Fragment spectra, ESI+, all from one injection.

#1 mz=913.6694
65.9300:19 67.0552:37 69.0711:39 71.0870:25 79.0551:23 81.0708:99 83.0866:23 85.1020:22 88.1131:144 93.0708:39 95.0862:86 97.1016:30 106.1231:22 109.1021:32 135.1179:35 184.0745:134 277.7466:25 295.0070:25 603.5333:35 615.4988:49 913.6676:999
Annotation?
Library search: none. No confident formula. Fragments with one fitting formula: 135.1179 C10H15+, 109.1021 C8H13+, 95.0862 C7H11+, 93.0708 C7H9+, 88.1131 C5H14N+, 81.0708 C6H9+, 69.0711 C5H9+, 67.0552 C5H7+. tR 726 s.

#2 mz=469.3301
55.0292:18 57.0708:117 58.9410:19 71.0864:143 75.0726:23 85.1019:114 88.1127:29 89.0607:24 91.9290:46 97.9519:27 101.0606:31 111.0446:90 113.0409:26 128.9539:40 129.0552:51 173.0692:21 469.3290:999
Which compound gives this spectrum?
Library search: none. No confident formula. Fragments with one fitting formula: 101.0606 C5H9O2+, 89.0607 C4H9O2+, 88.1127 C5H14N+, 85.1019 C6H13+, 71.0864 C5H11+, 57.0708 C4H9+, 55.0292 C2H3N2+. Commonly read as 89.0607 (polyethylene glycol unit), though other structures fit. tR 716 s.

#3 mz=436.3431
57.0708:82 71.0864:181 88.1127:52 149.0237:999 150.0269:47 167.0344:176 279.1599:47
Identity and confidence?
Likely formula C26H42O4 ([M+NH4]+, ion C26H46NO4+). Confidence 0.93. tR 725 s.
Possible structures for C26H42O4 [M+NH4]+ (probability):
- 0.11 Dinonyl phthalate, CCCCCCCCCOC(=O)c1ccccc1C(=O)OCCCCCCCCC
- 0.05 Octyl decyl phthalate, CCCCCCCCCCOC(=O)c1ccccc1C(=O)OCCCCCCCC
- 0.04 1-O-heptyl 2-O-undecyl benzene-1,2-dicarboxylate, CCCCCCCCCCCOC(=O)c1ccccc1C(=O)OCCCCCCC
- 0.03 bis(2-ethylheptyl) benzene-1,2-dicarboxylate, CCCCCC(CC)COC(=O)c1ccccc1C(=O)OCC(CC)CCCCC
- 0.77 other

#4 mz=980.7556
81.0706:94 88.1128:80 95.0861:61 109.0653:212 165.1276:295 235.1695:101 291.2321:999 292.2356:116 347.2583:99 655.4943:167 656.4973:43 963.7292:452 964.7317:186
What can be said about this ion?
Likely formula C60H98O9 ([M+NH4]+, ion C60H102NO9+). Confidence 0.86. tR 722 s.
Possible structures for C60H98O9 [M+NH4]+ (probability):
- 0.15 CCCCCc1cc(C)c(CCCCCCCCC(=O)OCC(COC(=O)CCCCCCCCc2oc(CCCCC)cc2C)OC(=O)CCCCCCCCc2oc(CCCCC)cc2C)o1 (in silico)
- 0.85 other

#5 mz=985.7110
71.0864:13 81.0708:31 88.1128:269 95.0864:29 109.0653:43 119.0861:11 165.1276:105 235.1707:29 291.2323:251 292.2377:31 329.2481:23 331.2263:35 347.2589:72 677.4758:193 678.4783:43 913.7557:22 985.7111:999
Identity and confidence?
Likely formula C60H98O9 ([M+Na]+, ion C60H98NaO9+). Another ion of the same compound would help confirm this. Confidence 0.80. tR 722 s.

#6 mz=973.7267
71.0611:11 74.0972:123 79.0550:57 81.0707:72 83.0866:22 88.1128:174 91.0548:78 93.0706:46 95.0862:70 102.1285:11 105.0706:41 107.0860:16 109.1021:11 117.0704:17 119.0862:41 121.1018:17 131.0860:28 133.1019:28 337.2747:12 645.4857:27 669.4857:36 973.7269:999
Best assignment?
Composition C63H98NaO6+; not identified further. Another ion of the same compound would help confirm this. Confidence 0.97. tR 735 s.

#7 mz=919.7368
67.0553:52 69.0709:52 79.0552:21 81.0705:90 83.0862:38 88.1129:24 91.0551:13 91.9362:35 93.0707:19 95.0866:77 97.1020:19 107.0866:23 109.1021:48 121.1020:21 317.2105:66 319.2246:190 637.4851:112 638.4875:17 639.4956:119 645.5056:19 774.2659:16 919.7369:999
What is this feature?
Best ion formula, uncertain: C57H100NaO7+. tR 716 s.

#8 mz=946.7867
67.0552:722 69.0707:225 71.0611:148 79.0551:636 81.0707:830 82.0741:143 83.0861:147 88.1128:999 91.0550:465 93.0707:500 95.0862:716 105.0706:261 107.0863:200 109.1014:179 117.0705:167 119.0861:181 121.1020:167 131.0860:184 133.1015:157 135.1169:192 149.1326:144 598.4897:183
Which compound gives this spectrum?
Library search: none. No confident formula. Fragments with one fitting formula: 105.0706 C8H9+, 95.0862 C7H11+, 93.0707 C7H9+, 91.0550 C7H7+, 88.1128 C5H14N+, 81.0707 C6H9+, 79.0551 C6H7+, 67.0552 C5H7+. Commonly read as 91.0550 (benzyl or tropylium), though other structures fit. tR 734 s.

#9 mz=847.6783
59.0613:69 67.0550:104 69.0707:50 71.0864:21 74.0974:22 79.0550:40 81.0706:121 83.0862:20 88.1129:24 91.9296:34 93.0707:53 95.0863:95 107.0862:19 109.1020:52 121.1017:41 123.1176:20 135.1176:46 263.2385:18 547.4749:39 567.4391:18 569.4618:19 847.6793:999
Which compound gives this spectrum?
Best ion formula, uncertain: C53H92NaO6+. tR 736 s.

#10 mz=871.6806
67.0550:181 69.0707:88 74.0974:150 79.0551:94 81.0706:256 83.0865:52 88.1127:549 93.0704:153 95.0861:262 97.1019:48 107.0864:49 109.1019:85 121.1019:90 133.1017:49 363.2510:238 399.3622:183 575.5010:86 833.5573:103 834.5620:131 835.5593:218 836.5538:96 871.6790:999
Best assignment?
Composition C55H92NaO6+; not identified further. Another ion of the same compound would help confirm this. Confidence 0.92. tR 731 s.

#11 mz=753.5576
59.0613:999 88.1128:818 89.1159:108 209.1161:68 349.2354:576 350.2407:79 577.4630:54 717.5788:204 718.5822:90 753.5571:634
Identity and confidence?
Best ion formula, uncertain: C49H78KO3+. Another ion of the same compound would help confirm this. Some main peaks are unassigned, so the spectrum may be mixed. tR 718 s.

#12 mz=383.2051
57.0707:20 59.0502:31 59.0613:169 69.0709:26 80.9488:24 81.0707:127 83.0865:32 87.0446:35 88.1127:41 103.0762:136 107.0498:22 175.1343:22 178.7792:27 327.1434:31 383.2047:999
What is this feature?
Best ion formula, uncertain: C18H32NaO7+. Confidence 0.72. tR 720 s.

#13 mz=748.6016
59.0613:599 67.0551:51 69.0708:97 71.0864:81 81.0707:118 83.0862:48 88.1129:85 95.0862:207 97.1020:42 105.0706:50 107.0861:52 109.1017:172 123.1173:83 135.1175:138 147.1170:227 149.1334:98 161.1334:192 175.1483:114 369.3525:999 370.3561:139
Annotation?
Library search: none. No confident formula. Fragments with one fitting formula: 161.1334 C12H17+, 149.1334 C11H17+, 147.1170 C11H15+, 135.1175 C10H15+, 109.1017 C8H13+, 95.0862 C7H11+, 81.0707 C6H9+, 59.0613 C2H7N2+. tR 718 s.

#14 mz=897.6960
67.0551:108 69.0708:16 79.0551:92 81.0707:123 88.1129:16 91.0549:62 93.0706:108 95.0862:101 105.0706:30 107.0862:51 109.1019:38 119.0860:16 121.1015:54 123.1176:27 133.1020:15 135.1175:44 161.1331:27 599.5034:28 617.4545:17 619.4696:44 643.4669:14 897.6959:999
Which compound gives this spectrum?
Likely formula C57H94O6 ([M+Na]+, ion C57H94NaO6+). Confidence 0.92. tR 730 s.

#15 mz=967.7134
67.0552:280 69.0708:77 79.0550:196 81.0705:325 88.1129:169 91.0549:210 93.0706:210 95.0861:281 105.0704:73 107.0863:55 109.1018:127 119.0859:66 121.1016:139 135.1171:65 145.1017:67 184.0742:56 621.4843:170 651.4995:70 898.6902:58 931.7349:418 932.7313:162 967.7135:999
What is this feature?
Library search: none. No confident formula. Fragments with one fitting formula: 121.1016 C9H13+, 95.0861 C7H11+, 93.0706 C7H9+, 91.0549 C7H7+, 88.1129 C5H14N+, 81.0705 C6H9+, 79.0550 C6H7+, 67.0552 C5H7+. Commonly read as 91.0549 (benzyl or tropylium), though other structures fit. tR 727 s.

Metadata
Organism or sample type: Homo sapiens
Material: plasma
Extract: chloroform/methanol (2:1)
Dataset: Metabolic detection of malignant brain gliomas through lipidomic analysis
Keywords: Malignant brain gliomas, Lipidomics
